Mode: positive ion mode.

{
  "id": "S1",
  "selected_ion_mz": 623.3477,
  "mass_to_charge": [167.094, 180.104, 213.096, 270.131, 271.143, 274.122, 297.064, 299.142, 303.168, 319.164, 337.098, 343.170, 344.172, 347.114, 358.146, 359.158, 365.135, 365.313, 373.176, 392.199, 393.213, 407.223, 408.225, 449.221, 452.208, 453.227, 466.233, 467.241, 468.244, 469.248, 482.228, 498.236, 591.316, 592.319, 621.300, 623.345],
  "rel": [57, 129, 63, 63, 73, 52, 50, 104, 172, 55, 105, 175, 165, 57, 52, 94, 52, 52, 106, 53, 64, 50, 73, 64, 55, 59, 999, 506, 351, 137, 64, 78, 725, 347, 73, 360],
  "label": ["", "", "C7H17O7+", "", "C16H19N2O2+", "C19H16NO+", "", "C22H19O+", "C17H23N2O3+", "C17H23N2O4+", "", "", "C19H24N2O4+•", "", "", "C19H23N2O5+", "", "", "C20H25N2O5+", "", "", "", "C24H30N3O3+", "", "", "C27H33O6+", "C26H32N3O5+", "C28H35O6+", "", "", "C26H32N3O6+", "", "C33H43N4O6+", "", "", "precursor"]
}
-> Best ion formula, uncertain: C34H47N4O7+. (p = 0.66). Observed at 203 s.

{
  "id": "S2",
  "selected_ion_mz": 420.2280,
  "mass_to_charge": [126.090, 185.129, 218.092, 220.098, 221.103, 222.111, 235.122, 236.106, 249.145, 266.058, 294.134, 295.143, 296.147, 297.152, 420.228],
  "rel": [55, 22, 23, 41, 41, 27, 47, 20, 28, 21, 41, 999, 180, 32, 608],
  "label": ["C7H12NO+", "", "", "", "", "", "C16H15N2+", "", "", "", "", "C18H19N2O2+", "", "", "precursor"]
}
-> Best ion formula, uncertain: C25H30N3O3+. (p = 0.71). Observed at 205 s.

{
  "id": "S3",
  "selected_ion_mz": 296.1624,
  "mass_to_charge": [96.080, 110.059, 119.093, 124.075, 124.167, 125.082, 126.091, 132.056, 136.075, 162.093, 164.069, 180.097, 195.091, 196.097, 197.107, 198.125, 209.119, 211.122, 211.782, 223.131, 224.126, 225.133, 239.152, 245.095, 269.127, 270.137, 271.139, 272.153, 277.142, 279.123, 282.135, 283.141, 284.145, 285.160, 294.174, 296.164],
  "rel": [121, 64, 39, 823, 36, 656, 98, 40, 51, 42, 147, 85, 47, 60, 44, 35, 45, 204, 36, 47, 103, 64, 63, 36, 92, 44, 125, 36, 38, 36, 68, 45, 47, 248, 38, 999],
  "label": ["C6H10N+", "C6H8NO+", "", "C7H10NO+", "", "", "C7H12NO+", "", "C8H10NO+", "", "C9H10NO2+", "", "", "", "", "", "", "", "", "", "", "", "", "", "", "", "", "", "", "", "", "", "", "", "", "precursor"]
}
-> Best ion formula, uncertain: C19H22NO2+. This scan alone may not settle the call. (p = 0.67). Observed at 205 s.

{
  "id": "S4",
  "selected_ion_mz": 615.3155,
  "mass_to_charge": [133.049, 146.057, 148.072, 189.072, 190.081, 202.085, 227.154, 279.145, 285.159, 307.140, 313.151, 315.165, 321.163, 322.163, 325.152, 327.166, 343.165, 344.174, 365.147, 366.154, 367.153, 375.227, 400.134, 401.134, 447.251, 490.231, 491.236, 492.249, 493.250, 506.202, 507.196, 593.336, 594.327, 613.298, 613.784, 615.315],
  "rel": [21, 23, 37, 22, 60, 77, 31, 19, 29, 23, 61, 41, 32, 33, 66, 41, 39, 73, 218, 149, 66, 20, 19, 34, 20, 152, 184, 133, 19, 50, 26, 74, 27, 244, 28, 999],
  "label": ["", "C7H9NNaO+", "C7H11NNaO+", "C6H14NaO5+", "C6H12N3O4+", "C12H12NO2+", "C15H19N2+", "", "C17H21N2O2+", "", "C16H22N2NaO3+", "", "C25H21+", "", "", "", "", "C22H22N3O+", "", "", "", "", "", "C23H22NaO5+", "", "", "C28H36NaO6+", "", "", "", "", "", "", "", "", "precursor"]
}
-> Ion formula C33H44N4NaO6+; adduct and structure open. (p = 0.96). Observed at 207 s.

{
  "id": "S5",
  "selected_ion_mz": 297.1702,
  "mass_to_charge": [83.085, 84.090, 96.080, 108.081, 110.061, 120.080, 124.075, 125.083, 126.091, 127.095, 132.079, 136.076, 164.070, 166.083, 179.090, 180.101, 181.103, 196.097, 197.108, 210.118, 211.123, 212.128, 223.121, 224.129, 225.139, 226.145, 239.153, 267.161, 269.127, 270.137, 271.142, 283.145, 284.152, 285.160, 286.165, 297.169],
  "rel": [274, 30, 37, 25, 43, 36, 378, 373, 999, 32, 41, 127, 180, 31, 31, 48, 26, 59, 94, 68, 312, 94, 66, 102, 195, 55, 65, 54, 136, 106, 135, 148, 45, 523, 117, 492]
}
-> Fragments with one fitting formula: 136.076 C8H10NO+, 83.085 C6H11+. No confident formula. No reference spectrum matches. Observed at 208 s.

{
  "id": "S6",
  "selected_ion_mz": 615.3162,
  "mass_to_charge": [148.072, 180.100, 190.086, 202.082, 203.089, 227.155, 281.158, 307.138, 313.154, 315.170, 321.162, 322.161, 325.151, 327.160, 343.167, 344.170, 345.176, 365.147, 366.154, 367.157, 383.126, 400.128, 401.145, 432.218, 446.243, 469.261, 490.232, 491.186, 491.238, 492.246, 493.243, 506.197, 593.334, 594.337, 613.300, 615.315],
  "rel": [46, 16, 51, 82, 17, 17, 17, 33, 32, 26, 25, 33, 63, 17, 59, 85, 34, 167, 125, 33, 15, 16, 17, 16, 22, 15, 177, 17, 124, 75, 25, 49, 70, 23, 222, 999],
  "label": ["", "", "C11H12NO2+", "", "", "", "", "", "", "", "C25H21+", "C15H25NNaO5+", "", "", "", "C20H23N3NaO+", "", "", "", "", "C23H20NaO4+", "", "", "", "", "", "", "C24H28N4NaO6+", "C28H36NaO6+", "", "", "", "", "", "", "precursor"]
}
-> Ion formula C33H44N4NaO6+; adduct and structure open. (p = 0.96). Observed at 208 s.

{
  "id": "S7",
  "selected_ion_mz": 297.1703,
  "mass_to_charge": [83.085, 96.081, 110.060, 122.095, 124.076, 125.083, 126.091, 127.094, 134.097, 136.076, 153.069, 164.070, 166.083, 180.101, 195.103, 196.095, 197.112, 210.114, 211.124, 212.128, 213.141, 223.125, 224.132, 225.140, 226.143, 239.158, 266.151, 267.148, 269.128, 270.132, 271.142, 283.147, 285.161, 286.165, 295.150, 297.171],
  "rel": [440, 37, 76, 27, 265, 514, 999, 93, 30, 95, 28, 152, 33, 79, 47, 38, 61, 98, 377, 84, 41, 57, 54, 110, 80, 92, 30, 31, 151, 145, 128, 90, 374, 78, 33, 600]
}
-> Fragments with one fitting formula: 136.076 C8H10NO+, 110.060 C6H8NO+, 83.085 C6H11+. Candidate ion formulas, none certain: C17H21N4O+ 0.19. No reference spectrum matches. Observed at 209 s.

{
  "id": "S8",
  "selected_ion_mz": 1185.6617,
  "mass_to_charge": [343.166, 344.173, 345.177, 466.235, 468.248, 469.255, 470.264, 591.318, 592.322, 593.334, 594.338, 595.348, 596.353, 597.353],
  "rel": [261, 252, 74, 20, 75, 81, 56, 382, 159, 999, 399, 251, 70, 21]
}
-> Ion formula C66H89N8O12+; adduct and structure open. This ion alone may not settle the call. Some main peaks are unassigned, so the spectrum may be mixed. Observed at 209 s.

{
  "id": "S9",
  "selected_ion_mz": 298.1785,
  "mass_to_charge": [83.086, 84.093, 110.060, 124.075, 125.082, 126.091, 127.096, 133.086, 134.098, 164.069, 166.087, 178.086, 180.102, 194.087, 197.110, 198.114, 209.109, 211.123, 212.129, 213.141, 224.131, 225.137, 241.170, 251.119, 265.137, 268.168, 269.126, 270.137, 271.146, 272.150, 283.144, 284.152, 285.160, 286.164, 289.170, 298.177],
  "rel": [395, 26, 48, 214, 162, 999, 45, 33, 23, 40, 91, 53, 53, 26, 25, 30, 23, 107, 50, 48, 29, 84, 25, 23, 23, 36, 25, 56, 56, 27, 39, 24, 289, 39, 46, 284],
  "label": ["C6H11+", "", "C6H8NO+", "C7H10NO+", "", "C7H12NO+", "", "", "", "C9H10NO2+", "", "C10H12NO2+", "C10H14NO2+", "", "", "", "", "", "", "", "", "", "", "", "", "", "", "", "", "", "", "", "", "", "", "precursor"]
}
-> Best ion formula, uncertain: C17H25NNaO2+. This scan alone may not settle the call. (p = 0.71). Observed at 210 s.
Possible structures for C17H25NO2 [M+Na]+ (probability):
- 0.13 Menthyl anthranilate, CC1CCC(C(C)C)C(OC(=O)c2ccccc2N)C1
- 0.87 other

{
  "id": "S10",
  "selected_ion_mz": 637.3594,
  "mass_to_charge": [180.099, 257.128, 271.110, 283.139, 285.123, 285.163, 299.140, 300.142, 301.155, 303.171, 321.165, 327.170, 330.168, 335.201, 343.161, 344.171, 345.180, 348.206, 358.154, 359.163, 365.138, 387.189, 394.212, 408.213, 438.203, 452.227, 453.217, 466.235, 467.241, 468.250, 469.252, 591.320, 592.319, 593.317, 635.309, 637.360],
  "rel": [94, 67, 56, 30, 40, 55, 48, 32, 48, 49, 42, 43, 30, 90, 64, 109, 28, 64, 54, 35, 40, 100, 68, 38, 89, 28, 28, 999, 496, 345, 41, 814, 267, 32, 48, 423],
  "label": ["", "C15H17N2O2+", "", "", "", "", "", "", "C17H21N2O3+", "C17H23N2O3+", "C13H25N2O7+", "C19H23N2O3+", "", "C23H27O2+", "", "C19H24N2O4+•", "", "C22H26N3O+", "C22H20N3O2+", "", "C22H21O5+", "C21H27N2O5+", "C23H28N3O3+", "", "", "", "", "C28H34O6+•", "", "", "", "", "", "", "", "precursor"]
}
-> Best ion formula, uncertain: C35H49N4O7+. (p = 0.69). Observed at 213 s.

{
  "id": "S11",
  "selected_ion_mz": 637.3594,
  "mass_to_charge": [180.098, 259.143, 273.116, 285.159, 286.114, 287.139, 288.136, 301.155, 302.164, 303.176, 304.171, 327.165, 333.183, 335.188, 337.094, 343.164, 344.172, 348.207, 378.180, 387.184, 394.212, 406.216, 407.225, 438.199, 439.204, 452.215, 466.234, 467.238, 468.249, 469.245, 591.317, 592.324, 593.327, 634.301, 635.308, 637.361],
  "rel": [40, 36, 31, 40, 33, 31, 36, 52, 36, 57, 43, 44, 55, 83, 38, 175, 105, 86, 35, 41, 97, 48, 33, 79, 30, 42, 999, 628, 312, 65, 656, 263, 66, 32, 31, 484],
  "label": ["C5H14N3O4+", "", "", "C17H21N2O2+", "", "", "", "", "", "", "", "C14H23N4O5+", "C23H25O2+", "", "", "C19H23N2O4+", "C19H24N2O4+•", "", "", "C16H27N4O7+", "C23H28N3O3+", "", "", "C24H28N3O5+", "", "C25H30N3O5+", "", "C26H33N3O5+•", "", "", "C33H43N4O6+", "", "", "", "", "precursor"]
}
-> Best ion formula, uncertain: C35H49N4O7+. (p = 0.69). Observed at 214 s.

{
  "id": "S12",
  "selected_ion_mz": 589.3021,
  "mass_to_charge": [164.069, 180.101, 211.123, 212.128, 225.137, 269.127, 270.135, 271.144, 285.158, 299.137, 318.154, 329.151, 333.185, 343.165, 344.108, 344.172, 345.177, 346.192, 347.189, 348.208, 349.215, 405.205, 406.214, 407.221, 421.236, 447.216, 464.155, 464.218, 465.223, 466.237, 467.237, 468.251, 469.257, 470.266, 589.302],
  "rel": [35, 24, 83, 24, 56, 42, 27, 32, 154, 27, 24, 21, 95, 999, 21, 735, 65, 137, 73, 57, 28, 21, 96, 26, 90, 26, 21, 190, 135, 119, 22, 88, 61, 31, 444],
  "label": ["", "", "C14H15N2+", "", "C15H17N2+", "C16H17N2O2+", "", "", "C17H21N2O2+", "", "", "", "C23H25O2+", "C19H23N2O4+", "", "C19H24N2O4+•", "", "C24H26O2+•", "C14H27N4O6+", "", "", "", "C29H28NO+", "", "", "", "", "", "C26H31N3O5+•", "C31H32NO3+", "", "C31H34NO3+", "", "", "precursor"]
}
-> C33H41N4O6+; most likely C33H40N4O6 as [M+H]+. No structure assigned. (p = 0.88). Observed at 214 s.
Possible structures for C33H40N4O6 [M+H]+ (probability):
- 0.54 C=CC1=C(C)C(CC2=NC(=Cc3[nH]c(CC4NC(=O)C(C)=C4CC)c(C)c3CCC(=O)O)C(CCC(=O)O)=C2C)NC1=O
- 0.46 other

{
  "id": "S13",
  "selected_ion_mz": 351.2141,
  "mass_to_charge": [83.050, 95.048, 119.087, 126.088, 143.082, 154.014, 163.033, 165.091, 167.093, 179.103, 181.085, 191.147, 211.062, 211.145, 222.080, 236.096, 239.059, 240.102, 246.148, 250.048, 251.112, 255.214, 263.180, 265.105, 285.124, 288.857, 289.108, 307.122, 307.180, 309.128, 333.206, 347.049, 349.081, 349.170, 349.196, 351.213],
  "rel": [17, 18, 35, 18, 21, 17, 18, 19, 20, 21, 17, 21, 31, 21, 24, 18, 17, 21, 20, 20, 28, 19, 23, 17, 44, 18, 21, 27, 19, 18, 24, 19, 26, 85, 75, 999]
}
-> Best ion formula, uncertain: C18H32NaO5+. This scan alone may not settle the call. Observed at 215 s.

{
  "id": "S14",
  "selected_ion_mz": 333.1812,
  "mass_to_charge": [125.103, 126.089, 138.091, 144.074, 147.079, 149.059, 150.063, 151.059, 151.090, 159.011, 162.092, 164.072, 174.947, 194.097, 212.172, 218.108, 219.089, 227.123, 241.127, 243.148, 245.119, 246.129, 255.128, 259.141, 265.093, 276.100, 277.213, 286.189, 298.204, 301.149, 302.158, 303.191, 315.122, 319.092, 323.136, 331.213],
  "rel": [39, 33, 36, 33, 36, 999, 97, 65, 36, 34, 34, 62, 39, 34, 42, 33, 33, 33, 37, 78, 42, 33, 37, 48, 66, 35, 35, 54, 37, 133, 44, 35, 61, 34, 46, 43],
  "label": ["", "", "", "", "", "C9H9O2+", "", "", "", "", "", "", "", "", "", "", "", "", "", "C15H19N2O+", "", "", "", "", "", "", "", "", "", "", "", "", "", "", "", ""]
}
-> Best ion formula, uncertain: C18H25N2O4+. (p = 0.55). Observed at 215 s.

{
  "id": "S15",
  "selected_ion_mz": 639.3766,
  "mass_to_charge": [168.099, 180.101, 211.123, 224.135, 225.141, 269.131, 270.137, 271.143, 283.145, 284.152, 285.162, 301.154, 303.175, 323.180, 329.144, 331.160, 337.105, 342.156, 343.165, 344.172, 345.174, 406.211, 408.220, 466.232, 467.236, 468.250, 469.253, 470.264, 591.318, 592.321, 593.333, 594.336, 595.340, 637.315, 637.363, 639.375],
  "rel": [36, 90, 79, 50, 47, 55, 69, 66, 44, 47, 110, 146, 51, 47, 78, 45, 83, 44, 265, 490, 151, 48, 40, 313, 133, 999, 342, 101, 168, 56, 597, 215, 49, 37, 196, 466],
  "label": ["", "C10H14NO2+", "C14H15N2+", "", "", "C21H17+", "", "C16H19N2O2+", "", "", "C22H21+", "C17H21N2O3+", "", "", "C13H21N4O6+", "C13H23N4O6+", "", "", "C19H23N2O4+", "C19H24N2O4+•", "", "C24H28N3O3+", "", "C26H32N3O5+", "", "", "", "C26H36N3O5+", "C33H43N4O6+", "", "C33H45N4O6+", "", "", "", "", "precursor"]
}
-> Best ion formula, uncertain: C35H51N4O7+. (p = 0.77). Observed at 217 s.

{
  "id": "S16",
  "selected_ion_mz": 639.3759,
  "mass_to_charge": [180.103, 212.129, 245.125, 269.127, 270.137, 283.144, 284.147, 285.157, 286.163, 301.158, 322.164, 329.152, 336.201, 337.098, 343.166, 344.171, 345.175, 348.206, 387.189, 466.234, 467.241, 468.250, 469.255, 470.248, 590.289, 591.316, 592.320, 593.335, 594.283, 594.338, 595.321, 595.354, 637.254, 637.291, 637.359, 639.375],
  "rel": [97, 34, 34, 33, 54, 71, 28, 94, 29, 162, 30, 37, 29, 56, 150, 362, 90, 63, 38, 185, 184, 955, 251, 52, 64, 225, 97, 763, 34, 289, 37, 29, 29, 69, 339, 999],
  "label": ["", "", "", "", "", "C17H19N2O2+", "", "C17H21N2O2+", "", "C22H21O+", "", "", "", "", "C19H23N2O4+", "C19H24N2O4+•", "", "C22H26N3O+", "", "", "C28H35O6+", "", "", "", "", "C33H43N4O6+", "", "", "", "", "", "", "", "", "", "precursor"]
}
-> Best ion formula, uncertain: C35H51N4O7+. This scan alone may not settle the call. (p = 0.75). Observed at 218 s.

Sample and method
Organism: Homo sapiens
MS platform: maXis
Material: feces
Data set: Danone fermentation study
